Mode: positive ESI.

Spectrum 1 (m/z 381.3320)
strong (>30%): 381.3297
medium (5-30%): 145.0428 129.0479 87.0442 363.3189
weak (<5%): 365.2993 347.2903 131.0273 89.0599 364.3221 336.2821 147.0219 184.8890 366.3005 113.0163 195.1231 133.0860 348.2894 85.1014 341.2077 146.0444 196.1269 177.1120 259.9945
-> No confident match or formula. Observed at 637 s.

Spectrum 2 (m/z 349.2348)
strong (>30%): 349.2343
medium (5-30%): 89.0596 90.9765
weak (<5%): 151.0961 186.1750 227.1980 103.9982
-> Tentative composition C19H34NaO4+. Another ion of the same compound would help confirm this. Observed at 642 s.

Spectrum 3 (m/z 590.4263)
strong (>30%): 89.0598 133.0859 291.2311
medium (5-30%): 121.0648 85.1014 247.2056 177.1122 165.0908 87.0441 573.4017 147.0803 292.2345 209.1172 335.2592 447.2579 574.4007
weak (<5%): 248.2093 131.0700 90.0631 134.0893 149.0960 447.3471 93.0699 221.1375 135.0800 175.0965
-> [M+NH4]+ of C31H56O9; a weak lead is CCCCCCCCCc1ccc(OCCOCCOCCOCCOCCOCCOCCOCCO)cc1 or something close to it. Class: Phenol ethers. Observed at 640 s.
Possible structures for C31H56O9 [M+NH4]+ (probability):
  CCCCCCCCCc1ccc(OCCOCCOCCOCCOCCOCCOCCOCCO)cc1 (30%)
  CCCCCCC(C)(C)c1ccc(OCCOCCOCCOCCOCCOCCOCCOCCO)cc1 (20%)
  none of these (50%)
Annotated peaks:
  573.4017 C31H57O9+ (NH3 lost)
  447.2579 C22H39O9+ (C9H21N lost)
  291.2311 C19H31O2+
  247.2056 C17H27O+
  209.1172 C12H17O3+
  165.0908 C10H13O2+
  149.0960 C10H13O+
  147.0803 C10H11O+
  131.0700 C6H11O3+
  121.0648 C8H9O+
  87.0441 C4H7O2+
  85.1014 C6H13+

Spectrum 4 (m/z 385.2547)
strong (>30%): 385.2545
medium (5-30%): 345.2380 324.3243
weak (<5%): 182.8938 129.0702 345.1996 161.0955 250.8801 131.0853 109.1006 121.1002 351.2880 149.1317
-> No confident match or formula. Observed at 639 s.

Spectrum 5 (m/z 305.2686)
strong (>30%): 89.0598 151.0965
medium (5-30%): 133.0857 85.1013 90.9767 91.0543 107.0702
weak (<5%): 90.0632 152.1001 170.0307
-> [M+H]+ of C17H36O4; a weak lead is 2-[2-(2-undecoxyethoxy)ethoxy]ethanol, CCCCCCCCCCCOCCOCCOCCO or something close to it. Observed at 639 s.
Possible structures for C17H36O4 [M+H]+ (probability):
  2-[2-(2-undecoxyethoxy)ethoxy]ethanol, CCCCCCCCCCCOCCOCCOCCO (63%)
  2-[2-[2-(8-methyldecoxy)ethoxy]ethoxy]ethanol, CCC(C)CCCCCCCOCCOCCOCCO (4%)
  2-[2-[2-(2-methyldecoxy)ethoxy]ethoxy]ethanol, CCCCCCCCC(C)COCCOCCOCCO (3%)
  none of these (30%)
Annotated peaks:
  151.0965 C6H15O4+ (C11H22 lost)
  107.0702 C4H11O3+ (C13H26O lost)
  91.0543 C7H7+
  85.1013 C6H13+

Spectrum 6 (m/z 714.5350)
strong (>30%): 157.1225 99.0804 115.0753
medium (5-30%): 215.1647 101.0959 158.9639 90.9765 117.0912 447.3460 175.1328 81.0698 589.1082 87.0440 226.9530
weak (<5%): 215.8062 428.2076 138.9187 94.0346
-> Tentative composition C36H76NO12+. Observed at 638 s.
Possible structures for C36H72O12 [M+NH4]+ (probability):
  C=CCOCC(C)OCC(C)OCC(C)OCC(C)OCC(C)OCC(C)OCC(C)OCC(C)OCC(C)OCC(C)OCC(C)O (in silico) (17%)
  none of these (83%)
Annotated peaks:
  215.1647 C12H23O3+
  175.1328 C9H19O3+
  157.1225 C9H17O2+
  117.0912 C6H13O2+
  115.0753 C6H11O2+
  101.0959 C6H13O+
  99.0804 C6H11O+
  87.0440 C4H7O2+
  81.0698 C6H9+

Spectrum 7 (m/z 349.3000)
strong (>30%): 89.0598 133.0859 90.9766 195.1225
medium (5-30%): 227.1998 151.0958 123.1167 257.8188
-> Unassigned. Observed at 640 s.

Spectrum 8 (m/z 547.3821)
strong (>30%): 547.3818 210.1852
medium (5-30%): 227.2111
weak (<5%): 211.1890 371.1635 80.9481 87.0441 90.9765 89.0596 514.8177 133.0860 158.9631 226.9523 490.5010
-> Composition C27H56NaO9+; not identified further. Another ion of the same compound would help confirm this. Observed at 635 s.

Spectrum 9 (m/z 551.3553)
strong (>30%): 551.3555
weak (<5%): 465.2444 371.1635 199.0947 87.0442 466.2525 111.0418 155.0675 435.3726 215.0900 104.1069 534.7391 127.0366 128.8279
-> Ion C29H52NaO8+, likely [M+Na]+ of C29H52O8; structure open. A better scan would help confirm this. Observed at 641 s.
Possible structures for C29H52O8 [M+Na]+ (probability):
  CCCCCCC(C)(C)c1ccc(OCCOCCOCCOCCOCCOCCOCCO)cc1 (39%)
  CCC(C)(C)CC(C)(C)c1ccc(OCCOCCOCCOCCOCCOCCOCCO)cc1 (in silico) (3%)
  none of these (58%)
Annotated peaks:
  551.3555 precursor
  466.2525 C23H39NaO8+•
  465.2444 C23H38NaO8+ (C6H14 lost)
  215.0900 C8H16NaO5+
  199.0947 C8H16NaO4+
  155.0675 C6H12NaO3+
  127.0366 C4H8NaO3+
  111.0418 C4H8NaO2+
  87.0442 C4H7O2+

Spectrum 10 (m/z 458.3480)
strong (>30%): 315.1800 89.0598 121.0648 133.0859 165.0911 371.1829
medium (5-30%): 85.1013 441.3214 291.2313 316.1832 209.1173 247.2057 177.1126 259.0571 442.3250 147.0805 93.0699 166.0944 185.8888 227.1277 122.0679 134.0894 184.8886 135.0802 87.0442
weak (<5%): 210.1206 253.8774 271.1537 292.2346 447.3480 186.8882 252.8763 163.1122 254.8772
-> [M+NH4]+ of C25H44O6; a weak lead is CCCCCCCCCc1ccc(OCCOCCOCCOCCOCCO)cc1 or something close to it. Observed at 642 s.
Possible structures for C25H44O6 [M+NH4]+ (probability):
  CCCCCCC(C)(C)c1ccc(OCCOCCOCCOCCOCCO)cc1 (28%)
  CCCCCCCCCc1ccc(OCCOCCOCCOCCOCCO)cc1 (14%)
  none of these (58%)
Annotated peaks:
  441.3214 C25H45O6+ (NH3 lost)
  315.1800 C16H27O6+ (C9H21N lost)
  247.2057 C17H27O+
  227.1277 C12H19O4+
  209.1173 C12H17O3+
  165.0911 C10H13O2+
  147.0805 C10H11O+
  135.0802 C9H11O+
  121.0648 C8H9O+
  93.0699 C7H9+
  87.0442 C4H7O2+
  85.1013 C6H13+

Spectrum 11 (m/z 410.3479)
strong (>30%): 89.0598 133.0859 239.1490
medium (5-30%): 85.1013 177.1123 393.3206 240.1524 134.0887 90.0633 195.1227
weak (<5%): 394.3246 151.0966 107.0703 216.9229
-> [M+NH4]+ of C21H44O6; a weak lead is 2-[2-[2-[2-(2-undecoxyethoxy)ethoxy]ethoxy]ethoxy]ethanol, CCCCCCCCCCCOCCOCCOCCOCCOCCO or something close to it. Observed at 636 s.
Possible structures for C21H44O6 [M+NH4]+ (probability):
  2-[2-[2-[2-(2-undecoxyethoxy)ethoxy]ethoxy]ethoxy]ethanol, CCCCCCCCCCCOCCOCCOCCOCCOCCO (66%)
  CC(C)CCCCCCCCOCCOCCOCCOCCOCCO (5%)
  none of these (29%)
Annotated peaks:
  393.3206 C21H45O6+ (NH3 lost)
  239.1490 C10H23O6+ (C11H25N lost)
  195.1227 C8H19O5+
  85.1013 C6H13+

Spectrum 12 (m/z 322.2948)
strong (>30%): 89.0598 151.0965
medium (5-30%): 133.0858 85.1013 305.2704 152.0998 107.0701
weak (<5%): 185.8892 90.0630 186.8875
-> [M+NH4]+ of C17H36O4; a weak lead is 2-[2-(2-undecoxyethoxy)ethoxy]ethanol, CCCCCCCCCCCOCCOCCOCCO or something close to it. Observed at 638 s.
Possible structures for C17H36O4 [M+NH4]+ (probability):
  2-[2-(2-undecoxyethoxy)ethoxy]ethanol, CCCCCCCCCCCOCCOCCOCCO (69%)
  2-[2-[2-(9-methyldecoxy)ethoxy]ethoxy]ethanol, CC(C)CCCCCCCCOCCOCCOCCO (7%)
  none of these (24%)
Annotated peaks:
  151.0965 C6H15O4+ (C11H25N lost)
  107.0701 C4H11O3+
  85.1013 C6H13+

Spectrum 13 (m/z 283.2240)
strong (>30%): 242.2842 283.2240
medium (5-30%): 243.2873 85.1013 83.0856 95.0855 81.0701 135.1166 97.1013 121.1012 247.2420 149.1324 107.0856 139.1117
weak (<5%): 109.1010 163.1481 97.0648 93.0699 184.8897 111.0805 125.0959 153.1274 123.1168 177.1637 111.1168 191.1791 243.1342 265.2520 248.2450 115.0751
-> Tentative composition C15H32NaO3+. Another ion of the same compound would help confirm this. Observed at 640 s.

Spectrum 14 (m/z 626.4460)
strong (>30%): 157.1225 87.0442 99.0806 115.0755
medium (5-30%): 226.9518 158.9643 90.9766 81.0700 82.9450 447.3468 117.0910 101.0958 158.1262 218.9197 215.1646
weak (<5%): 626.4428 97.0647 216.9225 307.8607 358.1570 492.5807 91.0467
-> Ion C31H64NO11+, likely [M+NH4]+ of C31H60O11; structure open. Observed at 640 s.
Annotated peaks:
  626.4428 precursor
  447.3468 C28H47O4+ (C3H17NO7 lost)
  215.1646 C12H23O3+
  157.1225 C9H17O2+
  117.0910 C6H13O2+
  115.0755 C6H11O2+
  101.0958 C6H13O+
  99.0806 C6H11O+
  97.0647 C6H9O+
  87.0442 C4H7O2+
  81.0700 C6H9+

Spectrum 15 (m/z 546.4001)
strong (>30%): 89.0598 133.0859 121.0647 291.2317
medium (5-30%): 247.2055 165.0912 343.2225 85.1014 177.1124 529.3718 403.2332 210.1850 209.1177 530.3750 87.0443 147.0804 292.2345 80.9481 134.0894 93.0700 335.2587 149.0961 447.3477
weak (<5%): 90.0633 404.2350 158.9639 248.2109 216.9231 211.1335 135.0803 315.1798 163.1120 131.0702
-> [M+NH4]+ of C29H52O8; a weak lead is CCCCCCCCCc1ccc(OCCOCCOCCOCCOCCOCCOCCO)cc1 or something close to it. Observed at 641 s.
Possible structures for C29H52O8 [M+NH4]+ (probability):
  CCCCCCCCCc1ccc(OCCOCCOCCOCCOCCOCCOCCO)cc1 (22%)
  CCCCCCC(C)(C)c1ccc(OCCOCCOCCOCCOCCOCCOCCO)cc1 (18%)
  none of these (60%)
Annotated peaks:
  529.3718 C29H53O8+ (NH3 lost)
  447.3477 C28H47O4+ (CH9NO4 lost)
  403.2332 C20H35O8+ (C9H21N lost)
  291.2317 C19H31O2+
  247.2055 C17H27O+
  210.1850 C13H24NO+
  209.1177 C12H17O3+
  165.0912 C10H13O2+
  149.0961 C10H13O+
  147.0804 C10H11O+
  121.0647 C8H9O+
  93.0700 C7H9+
  87.0443 C4H7O2+
  85.1014 C6H13+

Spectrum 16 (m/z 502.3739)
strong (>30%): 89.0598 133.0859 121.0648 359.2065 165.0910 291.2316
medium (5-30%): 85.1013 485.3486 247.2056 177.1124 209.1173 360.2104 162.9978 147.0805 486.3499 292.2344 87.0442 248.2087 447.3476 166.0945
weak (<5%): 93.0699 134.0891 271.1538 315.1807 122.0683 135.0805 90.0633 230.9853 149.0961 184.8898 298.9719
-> [M+NH4]+ of C27H48O7; a weak lead is CCCCCCCCCc1ccc(OCCOCCOCCOCCOCCOCCO)cc1 or something close to it. Class: Benzene and substituted derivatives. Observed at 641 s.
Possible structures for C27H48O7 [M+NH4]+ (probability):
  CCCCCCC(C)(C)c1ccc(OCCOCCOCCOCCOCCOCCO)cc1 (21%)
  CCCCCCCCCc1ccc(OCCOCCOCCOCCOCCOCCO)cc1 (14%)
  none of these (65%)
Annotated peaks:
  485.3486 C27H49O7+ (NH3 lost)
  359.2065 C18H31O7+ (C9H21N lost)
  315.1807 C16H27O6+ (C11H25NO lost)
  271.1538 C14H23O5+
  247.2056 C17H27O+
  209.1173 C12H17O3+
  165.0910 C10H13O2+
  147.0805 C10H11O+
  121.0648 C8H9O+
  93.0699 C7H9+
  87.0442 C4H7O2+
  85.1013 C6H13+

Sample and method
Mass spectrometer: Q Exactive
Run details: method: positive mode; run type: blank
Data set: Marine DOM Hawaii K-Bay Survey
